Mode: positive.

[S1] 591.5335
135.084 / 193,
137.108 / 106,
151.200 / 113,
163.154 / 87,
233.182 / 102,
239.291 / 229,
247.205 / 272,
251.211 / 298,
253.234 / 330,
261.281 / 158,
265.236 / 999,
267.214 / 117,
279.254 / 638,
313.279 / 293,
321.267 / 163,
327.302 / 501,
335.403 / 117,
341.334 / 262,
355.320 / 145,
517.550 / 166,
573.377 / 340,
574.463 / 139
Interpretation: Ion formula probably C38H71O4+. Much of the strong signal is not assigned to this ion. Retention time: 24.0 min.

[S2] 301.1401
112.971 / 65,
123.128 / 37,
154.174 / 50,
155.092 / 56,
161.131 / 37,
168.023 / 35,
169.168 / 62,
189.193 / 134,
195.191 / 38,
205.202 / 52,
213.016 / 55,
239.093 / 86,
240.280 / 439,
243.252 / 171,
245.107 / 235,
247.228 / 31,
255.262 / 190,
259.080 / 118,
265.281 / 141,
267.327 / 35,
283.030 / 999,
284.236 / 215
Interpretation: Ion formula probably C16H22NaO4+. This scan alone may not settle the call. Much of the strong signal is not assigned to this ion. Retention time: 23.8 min.

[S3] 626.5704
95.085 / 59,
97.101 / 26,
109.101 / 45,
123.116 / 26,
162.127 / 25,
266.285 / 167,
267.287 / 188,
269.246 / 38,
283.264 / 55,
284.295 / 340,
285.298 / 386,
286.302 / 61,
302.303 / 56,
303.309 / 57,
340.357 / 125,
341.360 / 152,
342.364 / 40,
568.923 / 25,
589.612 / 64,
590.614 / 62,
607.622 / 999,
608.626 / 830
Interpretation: Ion formula probably C38H76NO5+. Much of the strong signal is not assigned to this ion. Retention time: 24.0 min.

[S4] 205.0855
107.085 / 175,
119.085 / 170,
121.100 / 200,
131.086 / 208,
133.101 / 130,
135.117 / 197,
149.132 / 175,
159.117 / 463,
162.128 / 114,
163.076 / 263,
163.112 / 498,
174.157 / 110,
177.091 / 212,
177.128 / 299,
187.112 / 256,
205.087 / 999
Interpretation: Ion formula probably C12H13O3+. This scan alone may not settle the call. Retention time: 23.9 min.

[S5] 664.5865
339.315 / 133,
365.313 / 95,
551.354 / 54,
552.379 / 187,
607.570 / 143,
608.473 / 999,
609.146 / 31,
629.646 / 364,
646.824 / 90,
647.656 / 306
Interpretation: Ion formula probably C41H78NO5+. This scan alone may not settle the call. Much of the strong signal is not assigned to this ion. Retention time: 23.8 min.

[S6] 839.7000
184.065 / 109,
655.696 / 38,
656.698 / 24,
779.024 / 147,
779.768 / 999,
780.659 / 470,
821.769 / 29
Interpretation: Ion formula probably C49H96N2O6P+. This scan alone may not settle the call. Much of the strong signal is not assigned to this ion. Retention time: 23.8 min.

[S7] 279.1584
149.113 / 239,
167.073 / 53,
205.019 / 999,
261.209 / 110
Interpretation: Composition C16H23O4+; not identified further. This scan alone may not settle the call. Much of the strong signal is not assigned to this ion. Retention time: 23.8 min.

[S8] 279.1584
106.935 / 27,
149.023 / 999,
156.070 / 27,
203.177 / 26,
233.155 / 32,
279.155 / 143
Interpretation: Likely formula C16H22O4 ([M+H]+, ion C16H23O4+). Class: Benzene and substituted derivatives. Estimated probability 0.77. Retention time: 23.8 min.
Possible structures for C16H22O4 [M+H]+ (probability): Dibutyl phthalate, CCCCOC(=O)c1ccccc1C(=O)OCCCC 0.27; Diisobutyl phthalate, CC(C)COC(=O)c1ccccc1C(=O)OCC(C)C 0.09; Octyl hydrogen phthalate, CCCCCCCCOC(=O)c1ccccc1C(=O)O 0.07; other 0.57
Peak assignments: 149.023: C8H5O3+

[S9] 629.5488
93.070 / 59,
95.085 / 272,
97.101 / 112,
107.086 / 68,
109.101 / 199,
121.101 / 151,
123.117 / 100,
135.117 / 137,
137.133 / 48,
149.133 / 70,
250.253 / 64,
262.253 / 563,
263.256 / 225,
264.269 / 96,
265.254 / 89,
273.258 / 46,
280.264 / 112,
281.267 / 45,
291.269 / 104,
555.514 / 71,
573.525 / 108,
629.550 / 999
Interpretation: Ion formula probably C41H73O4+. Estimated probability 0.55. Retention time: 23.7 min.
Peak assignments: 93.070: C7H9+; 95.085: C7H11+; 97.101: C7H13+; 107.086: C8H11+; 109.101: C8H13+; 121.101: C9H13+; 123.117: C9H15+; 135.117: C10H15+; 137.133: C10H17+; 149.133: C11H17+; 273.258: C20H33+; 291.269: C20H35O+; 555.514: C38H67O2+ loss of C3H6O2; 573.525: C38H69O3+ loss of C3H4O; 629.550: C41H73O4+ (precursor)

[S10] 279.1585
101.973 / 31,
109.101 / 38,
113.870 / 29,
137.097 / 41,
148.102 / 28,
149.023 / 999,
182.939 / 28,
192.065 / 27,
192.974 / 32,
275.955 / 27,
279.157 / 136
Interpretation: [M+H]+ of C16H22O4; a weak lead is Dibutyl phthalate, CCCCOC(=O)c1ccccc1C(=O)OCCCC or something close to it. Class: Benzene and substituted derivatives. Estimated probability 0.51. Retention time: 24.0 min.
Possible structures for C16H22O4 [M+H]+ (probability): Dibutyl phthalate, CCCCOC(=O)c1ccccc1C(=O)OCCCC 0.51; Diisobutyl phthalate, CC(C)COC(=O)c1ccccc1C(=O)OCC(C)C 0.07; MEHP, CCCCC(CC)COC(=O)c1ccccc1C(=O)O 0.05; other 0.37
Peak assignments: 137.097: C9H13O+; 149.023: C8H5O3+; 279.157: C16H23O4+ (precursor)

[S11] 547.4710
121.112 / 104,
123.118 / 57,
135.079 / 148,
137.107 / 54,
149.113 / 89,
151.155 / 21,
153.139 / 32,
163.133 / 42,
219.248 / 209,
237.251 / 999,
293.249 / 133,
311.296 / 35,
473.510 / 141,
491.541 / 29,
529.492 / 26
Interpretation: Ion formula probably C35H63O4+. This scan alone may not settle the call. Much of the strong signal is not assigned to this ion. Retention time: 24.0 min.

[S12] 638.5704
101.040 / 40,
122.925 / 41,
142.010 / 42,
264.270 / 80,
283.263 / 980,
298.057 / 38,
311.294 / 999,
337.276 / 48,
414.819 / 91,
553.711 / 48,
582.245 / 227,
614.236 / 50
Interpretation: Ion formula probably C39H76NO5+. Retention time: 23.8 min.
Peak assignments: 264.270: C18H34N+; 283.263: C18H35O2+; 311.294: C20H39O2+

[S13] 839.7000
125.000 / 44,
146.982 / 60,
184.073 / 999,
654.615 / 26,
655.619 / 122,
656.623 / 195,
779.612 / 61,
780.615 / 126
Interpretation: Likely formula C49H95N2O6P ([M+H]+, ion C49H96N2O6P+). Estimated probability 0.79. Retention time: 23.8 min.
Peak assignments: 125.000: C2H6O4P+; 184.073: C5H15NO4P+; 655.619: C48H79+

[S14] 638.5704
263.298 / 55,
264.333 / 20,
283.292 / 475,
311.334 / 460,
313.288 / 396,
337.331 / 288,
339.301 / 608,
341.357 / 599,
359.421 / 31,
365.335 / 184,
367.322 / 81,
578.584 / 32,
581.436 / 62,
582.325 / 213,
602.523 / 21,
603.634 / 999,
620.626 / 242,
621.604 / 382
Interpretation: Ion formula probably C39H76NO5+. Much of the strong signal is not assigned to this ion. Retention time: 23.8 min.

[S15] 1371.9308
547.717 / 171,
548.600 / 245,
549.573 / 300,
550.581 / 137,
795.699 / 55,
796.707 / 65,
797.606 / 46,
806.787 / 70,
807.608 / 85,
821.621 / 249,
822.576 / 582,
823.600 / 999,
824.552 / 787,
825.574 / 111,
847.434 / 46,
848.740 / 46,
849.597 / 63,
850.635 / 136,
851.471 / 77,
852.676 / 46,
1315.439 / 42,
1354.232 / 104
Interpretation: Ion formula probably C75H137O17P2+. This ion alone may not settle the call. Much of the strong signal is not assigned to this ion. Retention time: 24.1 min.

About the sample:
Species: Homo sapiens
MS platform: LTQ Orbitrap Velos
Extract: chloroform/methanol lipid phase (MPLEx)
Method: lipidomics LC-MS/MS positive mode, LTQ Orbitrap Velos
Time: 72 h
Treatment: Ebola virus infection
Material: hepatocarcinoma cell line cells
Dataset: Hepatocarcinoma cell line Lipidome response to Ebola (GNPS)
